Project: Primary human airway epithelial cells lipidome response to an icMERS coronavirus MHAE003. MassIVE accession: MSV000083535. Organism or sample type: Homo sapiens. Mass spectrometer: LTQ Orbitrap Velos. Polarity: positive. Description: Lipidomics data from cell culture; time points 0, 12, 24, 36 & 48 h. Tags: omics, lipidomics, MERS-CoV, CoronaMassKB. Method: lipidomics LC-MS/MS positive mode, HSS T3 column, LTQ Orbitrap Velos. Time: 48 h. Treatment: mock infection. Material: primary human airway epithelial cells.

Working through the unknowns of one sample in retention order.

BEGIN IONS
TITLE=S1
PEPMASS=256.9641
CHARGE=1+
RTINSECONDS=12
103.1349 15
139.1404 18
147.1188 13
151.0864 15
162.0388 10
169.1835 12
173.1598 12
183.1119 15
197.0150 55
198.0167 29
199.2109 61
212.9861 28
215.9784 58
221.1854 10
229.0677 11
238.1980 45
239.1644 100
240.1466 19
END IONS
Likely inorganic or metal-containing ion. A better scan would help confirm this.

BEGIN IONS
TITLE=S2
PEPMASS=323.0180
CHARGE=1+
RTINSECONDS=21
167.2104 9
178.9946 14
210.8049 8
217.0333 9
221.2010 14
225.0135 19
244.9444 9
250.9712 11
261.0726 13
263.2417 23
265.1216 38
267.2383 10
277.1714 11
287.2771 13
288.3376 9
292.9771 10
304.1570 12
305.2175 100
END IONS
Ion formula probably C9H13N2O7P2+. Some main peaks are unassigned, so the spectrum may be mixed.

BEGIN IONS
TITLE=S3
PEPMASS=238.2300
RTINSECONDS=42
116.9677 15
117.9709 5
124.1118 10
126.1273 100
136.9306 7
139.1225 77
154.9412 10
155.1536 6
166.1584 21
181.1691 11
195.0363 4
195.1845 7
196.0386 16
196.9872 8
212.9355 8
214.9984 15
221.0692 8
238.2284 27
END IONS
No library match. Formula: undetermined.

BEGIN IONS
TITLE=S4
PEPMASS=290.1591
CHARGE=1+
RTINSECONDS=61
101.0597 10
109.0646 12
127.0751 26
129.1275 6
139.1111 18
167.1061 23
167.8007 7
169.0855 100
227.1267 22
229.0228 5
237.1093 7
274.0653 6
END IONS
Likely formula C13H20O6 ([M+NH4]+, ion C13H24NO6+).
Fragment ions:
  101.0597 = C5H9O2+
  109.0646 = C7H9O+
  127.0751 = C7H11O2+
  129.1275 = C8H17O+
  139.1111 = C9H15O+
  167.1061 = C10H15O2+
  169.0855 = C9H13O3+
  227.1267 = C12H19O4+
Structure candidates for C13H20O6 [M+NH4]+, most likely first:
  5% 6,8-dioxotridecanedioic acid, O=C(O)CCCCC(=O)CC(=O)CCCCC(=O)O
  3% CCC1CC(=O)OC(C)CC(=O)OC(C)CC(=O)O1
  3% CC(C)(CC(=O)CC(=O)CC(C)(C)C(=O)O)C(=O)O (in silico)
  89% not listed

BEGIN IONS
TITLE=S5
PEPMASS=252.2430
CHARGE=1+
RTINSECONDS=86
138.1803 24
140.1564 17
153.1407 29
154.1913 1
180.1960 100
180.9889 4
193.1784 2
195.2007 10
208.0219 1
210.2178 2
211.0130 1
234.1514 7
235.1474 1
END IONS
Ion formula probably C15H30N3+. A better scan would help confirm this. Some main peaks are unassigned, so the spectrum may be mixed.

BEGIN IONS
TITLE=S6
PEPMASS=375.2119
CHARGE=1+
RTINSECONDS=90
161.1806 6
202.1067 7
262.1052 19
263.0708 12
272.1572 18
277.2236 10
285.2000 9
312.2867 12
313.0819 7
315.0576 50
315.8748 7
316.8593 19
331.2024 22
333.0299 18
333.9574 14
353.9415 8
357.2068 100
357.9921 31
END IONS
Ion formula probably C20H32NaO5+. Some main peaks are unassigned, so the spectrum may be mixed.

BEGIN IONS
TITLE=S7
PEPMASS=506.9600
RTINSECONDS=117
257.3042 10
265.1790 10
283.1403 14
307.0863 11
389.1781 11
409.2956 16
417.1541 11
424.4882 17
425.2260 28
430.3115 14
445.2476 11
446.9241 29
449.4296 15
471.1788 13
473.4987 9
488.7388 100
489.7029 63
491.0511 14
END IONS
Likely inorganic or metal-containing ion. A better scan would help confirm this.

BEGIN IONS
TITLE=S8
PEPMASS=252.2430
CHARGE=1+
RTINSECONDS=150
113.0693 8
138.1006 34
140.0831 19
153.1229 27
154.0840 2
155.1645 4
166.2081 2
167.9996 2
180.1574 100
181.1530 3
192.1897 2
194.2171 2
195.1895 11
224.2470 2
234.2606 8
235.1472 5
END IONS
Ion formula probably C15H30N3+. A better scan would help confirm this. Some main peaks are unassigned, so the spectrum may be mixed.

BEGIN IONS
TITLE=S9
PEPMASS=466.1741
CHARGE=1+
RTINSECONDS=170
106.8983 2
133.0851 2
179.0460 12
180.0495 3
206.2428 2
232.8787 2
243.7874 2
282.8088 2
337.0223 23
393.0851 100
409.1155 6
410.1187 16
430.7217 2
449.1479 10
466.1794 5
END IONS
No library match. Candidate ion formulas, none certain: C23H29N3NaO4S+ (70% of fragment height).

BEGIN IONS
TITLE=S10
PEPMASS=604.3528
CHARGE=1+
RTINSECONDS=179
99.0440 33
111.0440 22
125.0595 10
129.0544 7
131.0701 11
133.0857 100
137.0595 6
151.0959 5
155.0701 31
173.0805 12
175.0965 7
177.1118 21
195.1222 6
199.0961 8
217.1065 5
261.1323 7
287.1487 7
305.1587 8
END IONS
Likely formula C26H50O14 ([M+NH4]+, ion C26H54NO14+).
Fragment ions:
  99.0440 = C5H7O2+
  111.0440 = C6H7O2+
  125.0595 = C7H9O2+
  129.0544 = C6H9O3+
  131.0701 = C6H11O3+
  133.0857 = C6H13O3+
  137.0595 = C8H9O2+
  151.0959 = C6H15O4+
  155.0701 = C8H11O3+
  173.0805 = C8H13O4+
  175.0965 = C8H15O4+
  177.1118 = C8H17O4+
  195.1222 = C8H19O5+
  199.0961 = C10H15O4+
  217.1065 = C10H17O5+
  261.1323 = C12H21O6+
  287.1487 = C14H23O6+
  305.1587 = C14H25O7+

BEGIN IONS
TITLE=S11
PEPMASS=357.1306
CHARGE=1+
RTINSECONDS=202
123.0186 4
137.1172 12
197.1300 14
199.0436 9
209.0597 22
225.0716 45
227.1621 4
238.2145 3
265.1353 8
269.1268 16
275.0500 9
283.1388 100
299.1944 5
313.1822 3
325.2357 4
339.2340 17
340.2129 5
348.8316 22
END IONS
Ion formula probably C20H21O6+. Some main peaks are unassigned, so the spectrum may be mixed.

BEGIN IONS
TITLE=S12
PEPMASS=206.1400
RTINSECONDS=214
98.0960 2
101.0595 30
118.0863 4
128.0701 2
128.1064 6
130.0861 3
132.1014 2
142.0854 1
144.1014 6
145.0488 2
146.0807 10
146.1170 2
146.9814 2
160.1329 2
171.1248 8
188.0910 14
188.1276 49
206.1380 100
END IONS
Ion formula probably C9H20NO4+.
Fragment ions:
  98.0960 = C6H12N+
  101.0595 = C5H9O2+
  118.0863 = C5H12NO2+
  128.1064 = C7H14NO+
  130.0861 = C6H12NO2+
  144.1014 = C7H14NO2+
  146.0807 = C6H12NO3+
  146.1170 = C7H16NO2+
  188.1276 = C9H18NO3+
  206.1380 = C9H20NO4+ precursor
Structure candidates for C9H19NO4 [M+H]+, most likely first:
  15% 2-(hydroxymethyl)-6-propylpiperidine-3,4,5-triol, CCCC1NC(CO)C(O)C(O)C1O
  4% Dexpanthenol, CC(C)(CO)C(O)C(=O)NCCCO
  4% 2-propylazepane-3,4,5,6-tetrol, CCCC1NCC(O)C(O)C(O)C1O
  77% not listed

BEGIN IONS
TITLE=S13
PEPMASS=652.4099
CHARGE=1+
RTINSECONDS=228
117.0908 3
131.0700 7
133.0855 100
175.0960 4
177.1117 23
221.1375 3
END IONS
[M+NH4]+ of C28H58O15, probably HO-PEG14-OH, OCCOCCOCCOCCOCCOCCOCCOCCOCCOCCOCCOCCOCCOCCO. Likely class: Organooxygen compounds.
Fragment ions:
  131.0700 = C6H11O3+
  133.0855 = C6H13O3+ (*CCOCCOCCO)
  175.0960 = C8H15O4+
  177.1117 = C8H17O4+ (*CCOCCOCCOCCO)
Structure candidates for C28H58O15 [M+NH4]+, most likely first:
  82% HO-PEG14-OH, OCCOCCOCCOCCOCCOCCOCCOCCOCCOCCOCCOCCOCCOCCO
  18% not listed

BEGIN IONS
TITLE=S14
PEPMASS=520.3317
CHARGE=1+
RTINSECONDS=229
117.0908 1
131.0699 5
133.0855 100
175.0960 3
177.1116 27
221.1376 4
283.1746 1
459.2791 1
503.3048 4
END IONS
[M+NH4]+ of C22H46O12, probably undecaethylene glycol, OCCOCCOCCOCCOCCOCCOCCOCCOCCOCCOCCO. Likely class: Organooxygen compounds.
Fragment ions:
  131.0699 = C6H11O3+
  133.0855 = C6H13O3+ (*CCOCCOCCO)
  177.1116 = C8H17O4+ (*CCOCCOCCOCCO)
Structure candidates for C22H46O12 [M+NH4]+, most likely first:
  87% undecaethylene glycol, OCCOCCOCCOCCOCCOCCOCCOCCOCCOCCOCCO
  13% not listed

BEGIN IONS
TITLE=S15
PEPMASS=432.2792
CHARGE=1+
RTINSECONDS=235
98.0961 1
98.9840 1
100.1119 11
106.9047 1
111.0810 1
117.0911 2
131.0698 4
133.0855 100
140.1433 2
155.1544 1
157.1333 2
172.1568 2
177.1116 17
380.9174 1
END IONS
[M+NH4]+ of C18H38O10, probably Nonaethylene glycol, OCCOCCOCCOCCOCCOCCOCCOCCOCCO. Likely class: Organooxygen compounds.
Fragment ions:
  133.0855 = C6H13O3+ (*CCOCCOCCO)
  177.1116 = C8H17O4+ (*CCOCCOCCOCCO)
Structure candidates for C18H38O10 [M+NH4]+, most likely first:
  88% Nonaethylene glycol, OCCOCCOCCOCCOCCOCCOCCOCCOCCO
  12% not listed

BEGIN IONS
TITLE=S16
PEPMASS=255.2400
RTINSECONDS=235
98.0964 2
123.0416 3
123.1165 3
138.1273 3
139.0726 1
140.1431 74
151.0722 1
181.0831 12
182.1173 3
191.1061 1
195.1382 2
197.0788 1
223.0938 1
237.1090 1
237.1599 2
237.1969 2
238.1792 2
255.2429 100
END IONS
Likely formula C15H30N2O ([M+H]+, ion C15H31N2O+).
Fragment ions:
  123.1165 = C9H15+
  140.1431 = C9H18N+
  255.2429 = C15H31N2O+ precursor

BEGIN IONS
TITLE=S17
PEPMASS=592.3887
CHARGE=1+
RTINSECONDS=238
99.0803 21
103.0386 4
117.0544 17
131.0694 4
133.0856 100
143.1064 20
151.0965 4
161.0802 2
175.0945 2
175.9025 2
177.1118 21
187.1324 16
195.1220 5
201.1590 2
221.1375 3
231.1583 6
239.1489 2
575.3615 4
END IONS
Ion formula probably C26H58NO13+.
Fragment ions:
  99.0803 = C6H11O+
  103.0386 = C4H7O3+
  117.0544 = C5H9O3+
  131.0694 = C6H11O3+
  133.0856 = C6H13O3+
  143.1064 = C8H15O2+
  151.0965 = C6H15O4+
  177.1118 = C8H17O4+
  187.1324 = C10H19O3+
  195.1220 = C8H19O5+
  231.1583 = C12H23O4+
Structure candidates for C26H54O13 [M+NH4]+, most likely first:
  15% OCCOCCOCCOCCOCCOCCCCOCCOCCOCCOCCOCCOCCO
  85% not listed

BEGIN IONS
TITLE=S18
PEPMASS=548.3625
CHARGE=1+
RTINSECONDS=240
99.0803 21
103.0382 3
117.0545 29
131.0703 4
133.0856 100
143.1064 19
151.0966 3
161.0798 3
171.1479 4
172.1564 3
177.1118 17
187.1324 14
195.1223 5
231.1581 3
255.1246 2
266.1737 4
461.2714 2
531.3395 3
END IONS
Likely formula C24H50O12 ([M+NH4]+, ion C24H54NO12+). Likely class: Organooxygen compounds.
Fragment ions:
  99.0803 = C6H11O+
  117.0545 = C5H9O3+
  131.0703 = C6H11O3+
  133.0856 = C6H13O3+
  143.1064 = C8H15O2+
  177.1118 = C8H17O4+
  187.1324 = C10H19O3+
  195.1223 = C8H19O5+

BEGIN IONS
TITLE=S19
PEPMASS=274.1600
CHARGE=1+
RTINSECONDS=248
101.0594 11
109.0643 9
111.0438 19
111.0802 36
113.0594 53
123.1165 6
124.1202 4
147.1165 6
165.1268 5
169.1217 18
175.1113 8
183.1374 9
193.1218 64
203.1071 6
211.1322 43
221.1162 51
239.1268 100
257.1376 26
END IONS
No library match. Formula: undetermined. By mass alone: 123.1165 C9H15+.

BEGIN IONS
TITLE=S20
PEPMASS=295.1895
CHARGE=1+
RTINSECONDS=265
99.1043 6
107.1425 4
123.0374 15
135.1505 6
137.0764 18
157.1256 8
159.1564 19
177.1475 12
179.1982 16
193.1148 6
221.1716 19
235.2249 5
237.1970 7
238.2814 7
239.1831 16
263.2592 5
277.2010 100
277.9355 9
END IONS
The ion is C17H27O4+. A better scan would help confirm this. Some main peaks are unassigned, so the spectrum may be mixed.

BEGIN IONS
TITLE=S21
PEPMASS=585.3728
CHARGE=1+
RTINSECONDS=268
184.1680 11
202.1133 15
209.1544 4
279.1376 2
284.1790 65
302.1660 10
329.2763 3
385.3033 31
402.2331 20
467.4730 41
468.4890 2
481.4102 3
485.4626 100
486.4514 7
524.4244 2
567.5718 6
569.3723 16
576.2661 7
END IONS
Ion formula probably C30H53N2O9+. A better scan would help confirm this. Some main peaks are unassigned, so the spectrum may be mixed.

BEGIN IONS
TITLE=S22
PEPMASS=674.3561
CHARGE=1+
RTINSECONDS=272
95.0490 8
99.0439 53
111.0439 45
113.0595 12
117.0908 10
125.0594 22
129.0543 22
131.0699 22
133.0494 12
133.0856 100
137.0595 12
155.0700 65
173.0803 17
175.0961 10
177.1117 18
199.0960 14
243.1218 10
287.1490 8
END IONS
Likely formula C29H52O16 ([M+NH4]+, ion C29H56NO16+).
Fragment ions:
  95.0490 = C6H7O+
  99.0439 = C5H7O2+
  111.0439 = C6H7O2+
  113.0595 = C6H9O2+
  117.0908 = C6H13O2+
  125.0594 = C7H9O2+
  129.0543 = C6H9O3+
  131.0699 = C6H11O3+
  133.0494 = C5H9O4+
  133.0856 = C6H13O3+
  137.0595 = C8H9O2+
  155.0700 = C8H11O3+
  173.0803 = C8H13O4+
  175.0961 = C8H15O4+
  177.1117 = C8H17O4+
  199.0960 = C10H15O4+
  243.1218 = C12H19O5+
  287.1490 = C14H23O6+

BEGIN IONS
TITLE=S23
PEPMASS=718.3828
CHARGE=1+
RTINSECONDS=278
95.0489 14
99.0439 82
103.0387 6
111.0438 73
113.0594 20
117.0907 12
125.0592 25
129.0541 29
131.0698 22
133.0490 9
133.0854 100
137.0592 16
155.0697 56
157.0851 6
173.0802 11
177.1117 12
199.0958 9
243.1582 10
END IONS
Likely formula C31H56O17 ([M+NH4]+, ion C31H60NO17+).
Fragment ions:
  95.0489 = C6H7O+
  99.0439 = C5H7O2+
  103.0387 = C4H7O3+
  111.0438 = C6H7O2+
  113.0594 = C6H9O2+
  117.0907 = C6H13O2+
  125.0592 = C7H9O2+
  129.0541 = C6H9O3+
  131.0698 = C6H11O3+
  133.0490 = C5H9O4+
  133.0854 = C6H13O3+
  137.0592 = C8H9O2+
  155.0697 = C8H11O3+
  157.0851 = C8H13O3+
  173.0802 = C8H13O4+
  177.1117 = C8H17O4+
  199.0958 = C10H15O4+
  243.1582 = C13H23O4+

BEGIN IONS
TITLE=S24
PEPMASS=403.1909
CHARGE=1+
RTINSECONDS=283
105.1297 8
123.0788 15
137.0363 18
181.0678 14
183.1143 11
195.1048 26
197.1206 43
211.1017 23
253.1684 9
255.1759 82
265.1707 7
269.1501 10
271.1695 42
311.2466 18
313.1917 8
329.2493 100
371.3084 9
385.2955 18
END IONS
Ion formula probably C17H32NaO9+. A better scan would help confirm this. Some main peaks are unassigned, so the spectrum may be mixed.

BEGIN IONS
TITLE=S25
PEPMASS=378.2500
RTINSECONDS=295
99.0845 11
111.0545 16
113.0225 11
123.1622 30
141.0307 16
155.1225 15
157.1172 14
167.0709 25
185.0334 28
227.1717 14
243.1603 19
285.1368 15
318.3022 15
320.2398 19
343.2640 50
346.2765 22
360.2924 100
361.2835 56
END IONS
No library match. Formula: undetermined. By mass alone: 113.0225 C5H5O3+, 111.0545 C5H7N2O+.
